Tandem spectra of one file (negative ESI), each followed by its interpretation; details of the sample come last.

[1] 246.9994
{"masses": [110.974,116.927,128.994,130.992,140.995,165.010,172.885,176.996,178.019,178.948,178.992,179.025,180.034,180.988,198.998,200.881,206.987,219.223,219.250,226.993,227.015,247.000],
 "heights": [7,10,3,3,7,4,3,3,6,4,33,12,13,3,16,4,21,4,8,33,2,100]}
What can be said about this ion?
Ion C8H2F7O-, likely [M-H]- of C8H3F7O; structure open. Eluted at 6.6 min. CE 40.

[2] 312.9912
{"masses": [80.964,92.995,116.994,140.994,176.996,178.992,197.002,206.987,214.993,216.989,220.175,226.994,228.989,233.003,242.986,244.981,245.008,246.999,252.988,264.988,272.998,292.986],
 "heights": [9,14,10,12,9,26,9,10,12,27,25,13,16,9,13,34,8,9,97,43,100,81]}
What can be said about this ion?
Precursor loses HF to 292.986, CH4S to 264.988. Eluted at 6.6 min. CE 40.

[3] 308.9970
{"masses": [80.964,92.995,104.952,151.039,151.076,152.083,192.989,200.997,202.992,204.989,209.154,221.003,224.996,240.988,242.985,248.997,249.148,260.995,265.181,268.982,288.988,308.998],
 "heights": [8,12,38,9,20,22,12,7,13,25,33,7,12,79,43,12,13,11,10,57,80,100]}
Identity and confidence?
Tentative composition C12H3F6O3-. Estimated probability 0.76. The spectrum may be mixed. Eluted at 6.6 min. CE 40.
Fragment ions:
308.998 = precursor
288.988 = C12H2F5O3- (HF lost)
92.995 = C3F3-

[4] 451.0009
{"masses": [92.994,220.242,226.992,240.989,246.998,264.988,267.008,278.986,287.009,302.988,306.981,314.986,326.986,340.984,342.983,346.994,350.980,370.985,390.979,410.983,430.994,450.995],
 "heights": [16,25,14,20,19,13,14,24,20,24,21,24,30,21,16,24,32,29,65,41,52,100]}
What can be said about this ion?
Precursor loses HF to 430.994, C2H4O2 to 390.979. The spectrum may be mixed. Eluted at 6.6 min. CE 40.

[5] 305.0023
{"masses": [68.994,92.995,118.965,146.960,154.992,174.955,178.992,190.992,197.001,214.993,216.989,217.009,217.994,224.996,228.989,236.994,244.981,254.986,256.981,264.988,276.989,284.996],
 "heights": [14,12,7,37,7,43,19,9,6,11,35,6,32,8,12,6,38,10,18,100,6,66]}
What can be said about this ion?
Precursor loses HF to 284.996, C2H4O2 to 244.981. The spectrum may be mixed. Eluted at 6.6 min. CE 40.

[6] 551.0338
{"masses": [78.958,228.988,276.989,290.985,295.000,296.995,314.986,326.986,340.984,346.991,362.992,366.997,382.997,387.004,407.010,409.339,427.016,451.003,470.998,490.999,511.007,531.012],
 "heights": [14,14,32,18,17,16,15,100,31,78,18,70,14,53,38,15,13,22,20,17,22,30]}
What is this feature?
Ranked ion formulas (unconfirmed): C26H16O12P- (score 0.40, explains 92%). Eluted at 6.6 min. CE 40.

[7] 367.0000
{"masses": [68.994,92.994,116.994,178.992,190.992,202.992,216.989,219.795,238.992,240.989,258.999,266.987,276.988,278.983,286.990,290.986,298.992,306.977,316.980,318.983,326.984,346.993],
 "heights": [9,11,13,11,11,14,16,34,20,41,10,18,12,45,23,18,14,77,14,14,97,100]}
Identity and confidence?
Precursor loses HF to 346.993, C2H4O2 to 306.977. The spectrum may be mixed. Eluted at 6.6 min. CE 40.

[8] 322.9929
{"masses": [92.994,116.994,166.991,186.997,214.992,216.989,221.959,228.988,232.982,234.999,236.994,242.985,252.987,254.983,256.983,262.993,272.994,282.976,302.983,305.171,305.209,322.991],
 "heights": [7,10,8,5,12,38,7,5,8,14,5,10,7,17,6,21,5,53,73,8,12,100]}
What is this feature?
Tentative composition C11H4F5N2O2S-. Estimated probability 0.64. Eluted at 6.7 min. CE 40.
Fragment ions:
322.991 = precursor
302.983 = C11H3F4N2O2S- (HF lost)
272.994 = C10H4F3N2O2S- (CF2 lost)
92.994 = C3F3-

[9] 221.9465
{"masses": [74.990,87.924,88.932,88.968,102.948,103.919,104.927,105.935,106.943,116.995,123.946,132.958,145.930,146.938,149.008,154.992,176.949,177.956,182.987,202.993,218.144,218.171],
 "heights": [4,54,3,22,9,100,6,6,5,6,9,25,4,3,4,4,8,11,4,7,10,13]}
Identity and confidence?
Reads as inorganic or metal-containing ion. Estimated probability 0.80. Eluted at 6.7 min. CE 40.

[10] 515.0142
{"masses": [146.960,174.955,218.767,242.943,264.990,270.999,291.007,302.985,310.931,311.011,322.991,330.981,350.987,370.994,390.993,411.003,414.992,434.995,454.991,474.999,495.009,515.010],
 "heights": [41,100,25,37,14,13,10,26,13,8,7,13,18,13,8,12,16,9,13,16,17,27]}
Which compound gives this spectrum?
Reads as inorganic or metal-containing ion. A better scan would help confirm this. Estimated probability 0.78. The spectrum may be mixed. Eluted at 6.7 min. CE 40.

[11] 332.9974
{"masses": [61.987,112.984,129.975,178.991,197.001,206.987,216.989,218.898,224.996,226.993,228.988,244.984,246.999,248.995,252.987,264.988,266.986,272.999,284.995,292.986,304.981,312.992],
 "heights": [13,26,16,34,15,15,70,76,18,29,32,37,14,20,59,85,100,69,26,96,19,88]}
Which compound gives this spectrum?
Precursor loses HF to 312.992. The spectrum may be mixed. Eluted at 6.7 min. CE 40.

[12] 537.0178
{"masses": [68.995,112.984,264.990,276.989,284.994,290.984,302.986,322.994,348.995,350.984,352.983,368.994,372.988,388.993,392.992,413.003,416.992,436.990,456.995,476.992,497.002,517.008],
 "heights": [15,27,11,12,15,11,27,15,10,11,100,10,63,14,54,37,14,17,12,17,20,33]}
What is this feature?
Precursor loses HF to 517.008, C2H4O2 to 476.992. Eluted at 6.7 min. CE 40.

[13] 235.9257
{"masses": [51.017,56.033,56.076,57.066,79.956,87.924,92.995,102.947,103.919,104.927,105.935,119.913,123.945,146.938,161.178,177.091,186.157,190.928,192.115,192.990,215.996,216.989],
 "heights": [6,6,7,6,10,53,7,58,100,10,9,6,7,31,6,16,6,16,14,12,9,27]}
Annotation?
Reads as inorganic or metal-containing ion. Estimated probability 0.80. Eluted at 6.7 min. CE 40.

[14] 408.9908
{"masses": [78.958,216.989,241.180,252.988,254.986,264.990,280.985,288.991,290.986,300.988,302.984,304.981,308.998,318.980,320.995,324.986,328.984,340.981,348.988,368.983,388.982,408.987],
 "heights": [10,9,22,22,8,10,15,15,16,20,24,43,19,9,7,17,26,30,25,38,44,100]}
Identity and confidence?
Precursor loses HF to 388.982. The spectrum may be mixed. Eluted at 6.7 min. CE 40.

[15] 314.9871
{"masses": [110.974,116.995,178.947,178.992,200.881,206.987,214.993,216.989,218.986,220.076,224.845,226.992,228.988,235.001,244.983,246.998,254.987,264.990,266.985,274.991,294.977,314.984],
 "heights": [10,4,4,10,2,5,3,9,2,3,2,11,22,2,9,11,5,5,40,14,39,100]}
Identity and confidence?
Tentative composition C9H3F7NaO3-. This ion alone may not settle the call. Estimated probability 0.74. The spectrum may be mixed. Eluted at 6.7 min. CE 40.
Fragment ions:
314.984 = precursor
294.977 = C9H2F6NaO3- (HF lost)
264.990 = C8H3F5NaO3- (CF2 lost)

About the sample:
Source: Edwardsiella tarda
Instrument: Agilent 6470A
Sample: strain: ATCC 15947; time: 5 h; material: Bacterial cells; treatment: exogenous L-arginine; medium: M9 minimal medium; sample source: Wild-type
Dataset: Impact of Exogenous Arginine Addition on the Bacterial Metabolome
